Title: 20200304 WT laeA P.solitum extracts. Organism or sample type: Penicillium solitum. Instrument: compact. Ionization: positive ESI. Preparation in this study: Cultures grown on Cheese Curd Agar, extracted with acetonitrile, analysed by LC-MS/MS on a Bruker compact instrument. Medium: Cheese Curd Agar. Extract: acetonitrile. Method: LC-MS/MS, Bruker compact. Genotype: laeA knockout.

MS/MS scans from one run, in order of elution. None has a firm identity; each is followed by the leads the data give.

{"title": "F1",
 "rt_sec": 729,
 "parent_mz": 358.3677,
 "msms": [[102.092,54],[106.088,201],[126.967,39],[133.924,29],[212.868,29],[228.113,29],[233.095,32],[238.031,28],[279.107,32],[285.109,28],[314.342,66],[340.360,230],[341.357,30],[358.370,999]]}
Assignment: Ion formula probably C22H48NO2+.

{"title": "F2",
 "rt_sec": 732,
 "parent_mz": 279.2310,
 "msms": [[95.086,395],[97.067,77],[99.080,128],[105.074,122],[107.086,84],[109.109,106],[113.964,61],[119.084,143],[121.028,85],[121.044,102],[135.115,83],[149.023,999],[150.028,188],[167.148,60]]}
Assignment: Ion formula probably C18H31O2+. This scan alone may not settle the call. Some main peaks are unassigned, so the spectrum may be mixed.

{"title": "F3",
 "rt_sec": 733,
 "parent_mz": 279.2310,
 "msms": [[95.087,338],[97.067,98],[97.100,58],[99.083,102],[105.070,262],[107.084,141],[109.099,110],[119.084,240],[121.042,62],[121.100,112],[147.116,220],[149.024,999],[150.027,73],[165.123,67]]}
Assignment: Ion formula probably C18H31O2+. Confidence 0.73.
Annotated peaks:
  147.116 C11H15+ (loss of C7H16O2)
  121.100 C9H13+ (loss of C9H18O2)
  119.084 C9H11+ (loss of C9H20O2)
  107.084 C8H11+ (loss of C10H20O2)
  105.070 C8H9+ (loss of C10H22O2)
  97.100 C7H13+ (loss of C11H18O2)
  95.087 C7H11+ (loss of C11H20O2)

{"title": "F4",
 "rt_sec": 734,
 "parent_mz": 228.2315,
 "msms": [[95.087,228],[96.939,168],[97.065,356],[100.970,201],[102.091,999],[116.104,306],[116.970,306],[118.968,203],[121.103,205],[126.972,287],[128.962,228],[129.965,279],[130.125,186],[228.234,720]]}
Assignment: Ion formula probably C14H30NO+. This scan alone may not settle the call. Some main peaks are unassigned, so the spectrum may be mixed.

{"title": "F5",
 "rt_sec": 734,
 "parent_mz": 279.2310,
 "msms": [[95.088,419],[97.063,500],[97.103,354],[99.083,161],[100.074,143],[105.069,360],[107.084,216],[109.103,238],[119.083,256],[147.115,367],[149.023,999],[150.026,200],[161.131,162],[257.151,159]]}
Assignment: Ion formula probably C18H31O2+. Some main peaks are unassigned, so the spectrum may be mixed.

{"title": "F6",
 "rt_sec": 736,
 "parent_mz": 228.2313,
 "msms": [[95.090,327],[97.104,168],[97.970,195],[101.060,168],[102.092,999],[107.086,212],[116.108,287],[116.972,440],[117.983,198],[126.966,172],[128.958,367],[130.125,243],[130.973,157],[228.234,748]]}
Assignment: Ion formula probably C14H30NO+. This scan alone may not settle the call. Some main peaks are unassigned, so the spectrum may be mixed.

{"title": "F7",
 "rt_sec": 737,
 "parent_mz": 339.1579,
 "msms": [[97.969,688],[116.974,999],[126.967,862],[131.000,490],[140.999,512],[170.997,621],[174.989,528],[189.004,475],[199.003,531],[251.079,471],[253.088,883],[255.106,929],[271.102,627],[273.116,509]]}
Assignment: Likely iron adduct ion: FeC15H32O3Na+. Confidence 0.61.

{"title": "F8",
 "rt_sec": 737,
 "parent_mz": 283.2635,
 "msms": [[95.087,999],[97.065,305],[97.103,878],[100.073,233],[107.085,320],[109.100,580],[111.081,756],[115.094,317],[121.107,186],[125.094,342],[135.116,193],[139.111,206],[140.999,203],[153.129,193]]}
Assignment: Ion formula probably C18H35O2+. Confidence 0.81.
Annotated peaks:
  153.129 C10H17O+ (loss of C8H18O)
  139.111 C9H15O+ (loss of C9H20O)
  135.116 C10H15+ (loss of C8H20O2)
  125.094 C8H13O+ (loss of C10H22O)
  111.081 C7H11O+ (loss of C11H24O)
  109.100 C8H13+ (loss of C10H22O2)
  107.085 C8H11+ (loss of C10H24O2)
  97.103 C7H13+ (loss of C11H22O2)
  97.065 C6H9O+ (loss of C12H26O)
  95.087 C7H11+ (loss of C11H24O2)

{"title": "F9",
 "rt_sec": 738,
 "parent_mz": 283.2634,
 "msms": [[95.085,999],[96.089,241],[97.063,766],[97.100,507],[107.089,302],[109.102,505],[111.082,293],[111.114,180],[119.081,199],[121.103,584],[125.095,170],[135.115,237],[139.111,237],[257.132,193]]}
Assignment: Composition C18H35O2+; not identified further. Some main peaks are unassigned, so the spectrum may be mixed.

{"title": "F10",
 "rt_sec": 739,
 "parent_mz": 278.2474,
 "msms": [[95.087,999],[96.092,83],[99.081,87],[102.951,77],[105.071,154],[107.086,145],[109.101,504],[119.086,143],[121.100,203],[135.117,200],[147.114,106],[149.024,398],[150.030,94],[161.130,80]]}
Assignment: Ion formula probably C18H32NO+. Confidence 0.50.
Annotated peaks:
  135.117 C10H15+ (loss of C8H17NO)
  121.100 C9H13+ (loss of C9H19NO)
  119.086 C9H11+ (loss of C9H21NO)
  109.101 C8H13+ (loss of C10H19NO)
  107.086 C8H11+ (loss of C10H21NO)
  105.071 C8H9+ (loss of C10H23NO)
  99.081 C6H11O+ (loss of C12H21N)
  95.087 C7H11+ (loss of C11H21NO)

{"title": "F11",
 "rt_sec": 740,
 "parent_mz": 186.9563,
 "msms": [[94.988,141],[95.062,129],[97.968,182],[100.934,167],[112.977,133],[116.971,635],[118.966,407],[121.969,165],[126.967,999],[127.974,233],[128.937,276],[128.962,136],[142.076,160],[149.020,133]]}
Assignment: Likely inorganic or metal-containing ion. This scan alone may not settle the call. Confidence 0.76.

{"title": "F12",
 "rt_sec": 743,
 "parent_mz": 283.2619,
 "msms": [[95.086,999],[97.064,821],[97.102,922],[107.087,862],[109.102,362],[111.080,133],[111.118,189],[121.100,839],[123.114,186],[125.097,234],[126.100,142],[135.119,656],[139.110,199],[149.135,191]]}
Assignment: Ion formula probably C18H35O2+. Confidence 0.86.
Annotated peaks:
  139.110 C9H15O+ (loss of C9H20O)
  135.119 C10H15+ (loss of C8H20O2)
  125.097 C8H13O+ (loss of C10H22O)
  121.100 C9H13+ (loss of C9H22O2)
  111.118 C8H15+ (loss of C10H20O2)
  111.080 C7H11O+ (loss of C11H24O)
  109.102 C8H13+ (loss of C10H22O2)
  107.087 C8H11+ (loss of C10H24O2)
  97.102 C7H13+ (loss of C11H22O2)
  97.064 C6H9O+ (loss of C12H26O)
  95.086 C7H11+ (loss of C11H24O2)

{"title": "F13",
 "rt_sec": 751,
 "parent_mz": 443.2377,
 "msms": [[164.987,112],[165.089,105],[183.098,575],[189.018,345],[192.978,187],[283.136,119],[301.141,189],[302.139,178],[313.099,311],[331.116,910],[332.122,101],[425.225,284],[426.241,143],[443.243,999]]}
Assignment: Ion formula probably C25H34F2NaO3+.

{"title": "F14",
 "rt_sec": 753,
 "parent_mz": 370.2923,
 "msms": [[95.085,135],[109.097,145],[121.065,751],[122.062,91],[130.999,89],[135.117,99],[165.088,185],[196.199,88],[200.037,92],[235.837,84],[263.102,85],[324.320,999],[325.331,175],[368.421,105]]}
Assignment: Ion formula probably C21H40NO4+. This scan alone may not settle the call. Some main peaks are unassigned, so the spectrum may be mixed.

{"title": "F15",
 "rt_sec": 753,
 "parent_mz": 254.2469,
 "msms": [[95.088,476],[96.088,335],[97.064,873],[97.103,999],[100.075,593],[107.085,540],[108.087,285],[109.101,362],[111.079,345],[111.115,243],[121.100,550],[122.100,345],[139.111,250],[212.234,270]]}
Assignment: Ion formula probably C16H32NO+. Some main peaks are unassigned, so the spectrum may be mixed.

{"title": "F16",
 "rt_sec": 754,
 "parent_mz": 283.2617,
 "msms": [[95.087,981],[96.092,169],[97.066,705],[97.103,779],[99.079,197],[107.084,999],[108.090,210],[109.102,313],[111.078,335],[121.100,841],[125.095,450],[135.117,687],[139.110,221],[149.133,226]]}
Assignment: Ion formula probably C18H35O2+. Confidence 0.87.
Annotated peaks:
  149.133 C11H17+ (loss of C7H18O2)
  135.117 C10H15+ (loss of C8H20O2)
  125.095 C8H13O+ (loss of C10H22O)
  121.100 C9H13+ (loss of C9H22O2)
  109.102 C8H13+ (loss of C10H22O2)
  107.084 C8H11+ (loss of C10H24O2)
  99.079 C6H11O+ (loss of C12H24O)
  97.066 C6H9O+ (loss of C12H26O)
  95.087 C7H11+ (loss of C11H24O2)

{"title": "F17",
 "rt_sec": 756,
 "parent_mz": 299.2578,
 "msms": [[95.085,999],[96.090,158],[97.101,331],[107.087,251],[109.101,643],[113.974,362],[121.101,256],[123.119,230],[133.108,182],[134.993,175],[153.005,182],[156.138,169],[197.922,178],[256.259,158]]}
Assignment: Ion formula probably C18H35O3+. Some main peaks are unassigned, so the spectrum may be mixed.

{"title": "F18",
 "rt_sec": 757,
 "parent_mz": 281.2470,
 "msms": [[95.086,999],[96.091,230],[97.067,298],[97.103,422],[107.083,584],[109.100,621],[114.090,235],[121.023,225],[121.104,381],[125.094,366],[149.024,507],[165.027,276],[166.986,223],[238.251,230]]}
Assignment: Ion formula probably C18H33O2+. Some main peaks are unassigned, so the spectrum may be mixed.

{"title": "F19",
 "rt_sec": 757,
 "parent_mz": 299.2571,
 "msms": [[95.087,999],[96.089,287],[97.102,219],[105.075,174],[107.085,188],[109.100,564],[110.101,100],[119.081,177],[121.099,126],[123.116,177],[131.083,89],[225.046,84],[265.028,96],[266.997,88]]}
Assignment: Ion formula probably C18H35O3+. Confidence 0.70.
Annotated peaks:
  123.116 C9H15+ (loss of C9H20O3)
  109.100 C8H13+ (loss of C10H22O3)
  107.085 C8H11+ (loss of C10H24O3)
  97.102 C7H13+
  95.087 C7H11+

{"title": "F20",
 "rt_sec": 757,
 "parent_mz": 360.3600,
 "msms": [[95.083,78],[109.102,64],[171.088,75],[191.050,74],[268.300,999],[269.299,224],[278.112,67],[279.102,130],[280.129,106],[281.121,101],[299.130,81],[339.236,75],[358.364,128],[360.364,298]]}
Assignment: Tentatively Cetalkonium, CCCCCCCCCCCCCCCC[N+](C)(C)Cc1ccccc1 or a related isomer (C25H46N, [M]+). Confidence 0.58.
Annotated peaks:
  360.364 C25H46N+ (precursor)
  268.300 C18H38N+ (loss of C7H8)
  109.102 C8H13+
Structure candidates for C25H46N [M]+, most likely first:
  Cetalkonium, CCCCCCCCCCCCCCCC[N+](C)(C)Cc1ccccc1: 0.58
  none of these: 0.42

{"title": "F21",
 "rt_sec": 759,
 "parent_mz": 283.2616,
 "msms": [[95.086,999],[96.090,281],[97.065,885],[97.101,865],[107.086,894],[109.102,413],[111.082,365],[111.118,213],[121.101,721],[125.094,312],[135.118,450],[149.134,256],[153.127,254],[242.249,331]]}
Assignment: Ion formula probably C18H35O2+. Confidence 0.77.
Annotated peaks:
  153.127 C10H17O+ (loss of C8H18O)
  149.134 C11H17+ (loss of C7H18O2)
  135.118 C10H15+ (loss of C8H20O2)
  125.094 C8H13O+ (loss of C10H22O)
  121.101 C9H13+ (loss of C9H22O2)
  111.118 C8H15+ (loss of C10H20O2)
  111.082 C7H11O+ (loss of C11H24O)
  109.102 C8H13+ (loss of C10H22O2)
  107.086 C8H11+ (loss of C10H24O2)
  97.101 C7H13+ (loss of C11H22O2)
  97.065 C6H9O+ (loss of C12H26O)
  95.086 C7H11+ (loss of C11H24O2)

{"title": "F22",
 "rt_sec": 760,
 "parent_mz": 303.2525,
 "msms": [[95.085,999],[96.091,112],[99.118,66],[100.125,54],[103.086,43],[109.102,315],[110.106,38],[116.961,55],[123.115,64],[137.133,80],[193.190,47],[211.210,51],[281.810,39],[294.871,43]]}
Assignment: C17H35O4+; most likely C17H34O4 as [M+H]+. No structure assigned. Confidence 0.79.
Annotated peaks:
  137.133 C10H17+ (loss of C7H18O4)
  123.115 C9H15+ (loss of C8H20O4)
  109.102 C8H13+ (loss of C9H22O4)
  99.118 C7H15+
  95.085 C7H11+

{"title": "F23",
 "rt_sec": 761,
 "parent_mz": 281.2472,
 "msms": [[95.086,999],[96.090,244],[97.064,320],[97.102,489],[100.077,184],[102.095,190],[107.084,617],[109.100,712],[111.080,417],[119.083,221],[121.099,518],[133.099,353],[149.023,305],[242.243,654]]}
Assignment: Composition C18H33O2+; not identified further. Some main peaks are unassigned, so the spectrum may be mixed.

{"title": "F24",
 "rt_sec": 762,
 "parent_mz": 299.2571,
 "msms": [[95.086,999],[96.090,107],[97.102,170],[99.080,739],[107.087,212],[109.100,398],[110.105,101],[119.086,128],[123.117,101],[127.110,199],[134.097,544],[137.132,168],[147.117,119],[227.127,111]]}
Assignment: Ion formula probably C18H35O3+. Confidence 0.87.
Annotated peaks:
  147.117 C11H15+ (loss of C7H20O3)
  137.132 C10H17+ (loss of C8H18O3)
  127.110 C8H15O+ (loss of C10H20O2)
  123.117 C9H15+ (loss of C9H20O3)
  119.086 C9H11+ (loss of C9H24O3)
  109.100 C8H13+ (loss of C10H22O3)
  107.087 C8H11+ (loss of C10H24O3)
  99.080 C6H11O+
  97.102 C7H13+
  95.086 C7H11+

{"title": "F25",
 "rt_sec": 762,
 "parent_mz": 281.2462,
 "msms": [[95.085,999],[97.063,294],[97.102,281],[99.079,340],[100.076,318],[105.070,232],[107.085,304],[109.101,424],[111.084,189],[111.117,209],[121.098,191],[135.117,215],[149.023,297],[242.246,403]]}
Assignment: Ion formula probably C18H33O2+. Confidence 0.83.
Annotated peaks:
  135.117 C10H15+ (loss of C8H18O2)
  111.117 C8H15+ (loss of C10H18O2)
  109.101 C8H13+ (loss of C10H20O2)
  107.085 C8H11+ (loss of C10H22O2)
  105.070 C8H9+ (loss of C10H24O2)
  99.079 C6H11O+ (loss of C12H22O)
  97.102 C7H13+ (loss of C11H20O2)
  97.063 C6H9O+ (loss of C12H24O)
  95.085 C7H11+ (loss of C11H22O2)

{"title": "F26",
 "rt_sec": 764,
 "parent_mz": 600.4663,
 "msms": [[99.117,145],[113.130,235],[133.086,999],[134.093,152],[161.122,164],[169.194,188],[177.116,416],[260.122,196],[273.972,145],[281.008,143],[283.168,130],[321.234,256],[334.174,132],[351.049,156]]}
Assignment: Ion formula probably C30H66NO10+.

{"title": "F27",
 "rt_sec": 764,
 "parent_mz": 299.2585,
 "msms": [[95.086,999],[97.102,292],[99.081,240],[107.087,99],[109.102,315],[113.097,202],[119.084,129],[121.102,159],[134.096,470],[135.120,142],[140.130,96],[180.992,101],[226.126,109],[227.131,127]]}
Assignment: Ion formula probably C18H35O3+. Confidence 0.69.
Annotated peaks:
  121.102 C9H13+ (loss of C9H22O3)
  119.084 C9H11+ (loss of C9H24O3)
  113.097 C7H13O+ (loss of C11H22O2)
  109.102 C8H13+ (loss of C10H22O3)
  107.087 C8H11+ (loss of C10H24O3)
  99.081 C6H11O+
  97.102 C7H13+
  95.086 C7H11+

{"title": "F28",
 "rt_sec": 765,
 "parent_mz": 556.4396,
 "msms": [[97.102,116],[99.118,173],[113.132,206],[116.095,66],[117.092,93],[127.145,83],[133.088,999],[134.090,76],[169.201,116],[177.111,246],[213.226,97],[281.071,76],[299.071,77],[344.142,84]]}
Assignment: C28H62NO9+; most likely C28H58O9 as [M+NH4]+. No structure assigned. Confidence 0.90.
Annotated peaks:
  177.111 C8H17O4+
  133.088 C6H13O3+
  117.092 C6H13O2+
  113.132 C8H17+
  99.118 C7H15+
  97.102 C7H13+
Structure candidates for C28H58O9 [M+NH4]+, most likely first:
  Octaethylene glycol monododecyl ether, CCCCCCCCCCCCOCCOCCOCCOCCOCCOCCOCCOCCO: 0.49
  none of these: 0.51

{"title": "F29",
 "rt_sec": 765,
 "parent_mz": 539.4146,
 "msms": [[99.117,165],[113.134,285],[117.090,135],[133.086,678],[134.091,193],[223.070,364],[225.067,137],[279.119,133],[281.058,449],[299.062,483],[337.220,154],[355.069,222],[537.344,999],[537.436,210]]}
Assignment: Ion formula probably C28H59O9+. Some main peaks are unassigned, so the spectrum may be mixed.
